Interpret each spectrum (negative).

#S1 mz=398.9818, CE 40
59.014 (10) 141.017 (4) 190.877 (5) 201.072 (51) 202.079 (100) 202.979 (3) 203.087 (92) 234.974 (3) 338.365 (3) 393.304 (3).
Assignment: Likely copper adduct ion: CuC12H16O9S-. Confidence 0.55. The spectrum may be mixed. RT 420 s.

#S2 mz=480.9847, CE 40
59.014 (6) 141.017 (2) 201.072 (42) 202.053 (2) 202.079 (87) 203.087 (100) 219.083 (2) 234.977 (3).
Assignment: Likely copper adduct ion: CuC16H17NO10Cl-. Confidence 0.62. RT 414 s.

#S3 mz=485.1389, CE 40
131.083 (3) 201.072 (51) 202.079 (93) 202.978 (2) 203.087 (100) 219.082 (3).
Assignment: Candidate ion formulas, none certain: C32H21O5- (84% of fragment height); C24H25N2O7S- (88% of fragment height). The spectrum may be mixed. RT 410 s.

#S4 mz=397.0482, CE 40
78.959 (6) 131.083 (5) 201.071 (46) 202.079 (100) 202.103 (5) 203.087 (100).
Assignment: Candidate ion formulas, none certain: C20H14O7P- (87% of fragment height). Top candidate: [M-H]- of C20H15O7P. RT 410 s.

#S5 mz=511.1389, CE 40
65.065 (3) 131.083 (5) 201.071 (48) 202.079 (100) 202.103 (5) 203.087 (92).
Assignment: Candidate ion formulas, none certain: C22H27N2O10S- (88% of fragment height). Top candidate: [M-H]- of C22H28N2O10S. By mass alone: 131.083 C5H11N2O2-. RT 411 s.

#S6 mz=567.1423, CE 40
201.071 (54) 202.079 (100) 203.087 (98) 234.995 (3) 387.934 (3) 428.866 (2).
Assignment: No annotation. RT 411 s.

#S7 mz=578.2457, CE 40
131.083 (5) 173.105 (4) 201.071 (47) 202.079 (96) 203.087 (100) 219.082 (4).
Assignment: Candidate ion formulas, none certain: C25H40NO14- (86% of fragment height). RT 410 s.

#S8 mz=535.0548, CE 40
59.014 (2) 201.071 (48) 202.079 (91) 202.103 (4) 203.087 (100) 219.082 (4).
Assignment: Candidate ion formulas, none certain: C17H20N4O12PS- (93% of fragment height). RT 409 s.

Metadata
Acquired on: Thermo Orbitrap Exploris 120
Sample: run type: pooled QC; material: Colon; chromatography: HILIC; Atlantis Premier BEH Z-HILIC Column (2.1 × 100 mm, 1.7 μm)
Title: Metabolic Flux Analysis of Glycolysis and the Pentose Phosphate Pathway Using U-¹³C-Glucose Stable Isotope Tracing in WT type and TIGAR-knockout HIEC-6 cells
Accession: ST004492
